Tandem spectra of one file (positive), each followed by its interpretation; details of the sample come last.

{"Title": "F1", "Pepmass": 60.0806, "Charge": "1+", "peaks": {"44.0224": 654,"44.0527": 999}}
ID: Composition C3H10N+; not identified further. A better scan would help confirm this. Some main peaks are unassigned, so the spectrum may be mixed. Retention 6.2 min. Collision energy 20.

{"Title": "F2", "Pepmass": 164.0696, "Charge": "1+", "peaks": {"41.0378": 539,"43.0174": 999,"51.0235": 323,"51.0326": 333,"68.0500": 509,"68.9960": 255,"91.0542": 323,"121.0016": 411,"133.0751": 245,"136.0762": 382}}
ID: Ion formula probably C9H10NO2+. A better scan would help confirm this. Retention 6.2 min. Collision energy 20.
Peak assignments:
  41.0378 C3H5+ (loss of C6H5NO2)
  43.0174 C2H3O+ (loss of C7H7NO)
  51.0235 C4H3+ (loss of C5H7NO2)
  68.0500 C4H6N+ (loss of C5H4O2)
  68.9960 C3HO2+ (loss of C6H9N)
  91.0542 C7H7+ (loss of C2H3NO2)
Candidates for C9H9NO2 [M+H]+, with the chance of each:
  1,6,7,8-tetrahydroquinoline-2,5-dione, O=C1CCCc2[nH]c(=O)ccc21, p=7%
  10-oxa-1-azatricyclo[7.1.1.02,7]undeca-2(7),3-dien-11-one, O=C1C2CC3=C(C=CCC3)N1O2, p=3%
  something else, p=90%

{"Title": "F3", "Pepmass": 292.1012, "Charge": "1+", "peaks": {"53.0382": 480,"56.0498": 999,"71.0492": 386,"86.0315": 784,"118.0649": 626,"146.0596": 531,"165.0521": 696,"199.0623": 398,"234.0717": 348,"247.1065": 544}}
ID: Ion formula probably C11H18NO8+. A better scan would help confirm this. Retention 6.2 min. Collision energy 20.

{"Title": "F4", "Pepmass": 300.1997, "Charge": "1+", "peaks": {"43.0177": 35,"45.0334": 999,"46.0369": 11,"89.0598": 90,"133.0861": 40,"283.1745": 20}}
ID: [M+NH4]+ of C12H26O7, probably Hexaethylene glycol, OCCOCCOCCOCCOCCOCCO. Retention 6.2 min. Collision energy 20.
Peak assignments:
  45.0334 C2H5O+
  89.0598 C4H9O2+ (piece *CCOCCO)
  133.0861 C6H13O3+ (piece *CCOCCOCCO)
Candidates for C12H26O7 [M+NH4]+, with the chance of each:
  Hexaethylene glycol, OCCOCCOCCOCCOCCOCCO, p=88%
  something else, p=12%

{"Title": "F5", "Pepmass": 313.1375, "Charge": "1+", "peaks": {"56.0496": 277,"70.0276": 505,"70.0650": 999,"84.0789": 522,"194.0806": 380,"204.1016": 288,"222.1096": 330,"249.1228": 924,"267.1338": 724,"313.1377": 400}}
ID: Ion formula probably C14H21N2O6+. This spectrum alone may not be enough to confirm it. Retention 6.2 min. Collision energy 20.
Peak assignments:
  56.0496 C3H6N+
  70.0276 C3H4NO+
  70.0650 C4H8N+
  194.0806 C10H12NO3+ (loss of C4H9NO3)
  204.1016 C12H14NO2+ (loss of C2H7NO4)
  249.1228 C13H17N2O3+ (loss of CH2O2 + H2O)
  267.1338 C13H19N2O4+ (loss of CH2O2)
  313.1377 C14H21N2O6+ (precursor)

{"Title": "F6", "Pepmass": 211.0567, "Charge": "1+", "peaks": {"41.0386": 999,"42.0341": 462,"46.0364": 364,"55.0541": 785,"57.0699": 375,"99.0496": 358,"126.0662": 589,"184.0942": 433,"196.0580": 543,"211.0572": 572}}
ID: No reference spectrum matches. No confident formula. Low-mass fragments fit 57.0699 C4H9+, 55.0541 C4H7+, 41.0386 C3H5+. Retention 6.2 min. Collision energy 20.

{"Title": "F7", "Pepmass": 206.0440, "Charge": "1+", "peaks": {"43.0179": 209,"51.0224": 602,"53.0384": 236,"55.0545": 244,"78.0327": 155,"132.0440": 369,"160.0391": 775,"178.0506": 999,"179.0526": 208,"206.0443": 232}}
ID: Composition C10H8NO4+; not identified further. Retention 6.2 min. Collision energy 20.
Peak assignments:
  43.0179 C2H3O+ (loss of C8H5NO3)
  51.0224 C4H3+ (loss of C6H5NO4)
  53.0384 C4H5+ (loss of C6H3NO4)
  78.0327 C5H4N+ (loss of C5H4O4)
  132.0440 C8H6NO+ (loss of C2H2O3)
  160.0391 C9H6NO2+ (loss of CH2O2)
  206.0443 C10H8NO4+ (precursor)
Candidates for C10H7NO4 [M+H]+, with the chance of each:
  xanthurenic acid, O=C(O)c1cc(O)c2cccc(O)c2n1, p=24%
  something else, p=76%

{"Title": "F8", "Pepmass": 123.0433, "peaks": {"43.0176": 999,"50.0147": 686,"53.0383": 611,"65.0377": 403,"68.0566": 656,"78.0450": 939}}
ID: Ion C7H7O2+, likely [M+H]+ of C7H6O2; structure open. A better scan would help confirm this. Retention 6.2 min. Collision energy 20.
Peak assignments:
  43.0176 C2H3O+ (loss of C5H4O)
  50.0147 C4H2+•
  53.0383 C4H5+ (loss of C3H2O2)
  65.0377 C5H5+ (loss of C2H2O2)
Candidates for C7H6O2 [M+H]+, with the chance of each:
  4-hydroxybenzaldehyde, O=Cc1ccc(O)cc1, p=13%
  3-Hydroxybenzaldehyde, O=Cc1cccc(O)c1, p=4%
  2-Hydroxybenzaldehyde, O=Cc1ccccc1O, p=3%
  something else, p=80%

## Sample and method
Source: Homo sapiens
Acquired on: Bruker TIMS tof MS
Extract: FASP residue (concentrate)
Material: urine
Run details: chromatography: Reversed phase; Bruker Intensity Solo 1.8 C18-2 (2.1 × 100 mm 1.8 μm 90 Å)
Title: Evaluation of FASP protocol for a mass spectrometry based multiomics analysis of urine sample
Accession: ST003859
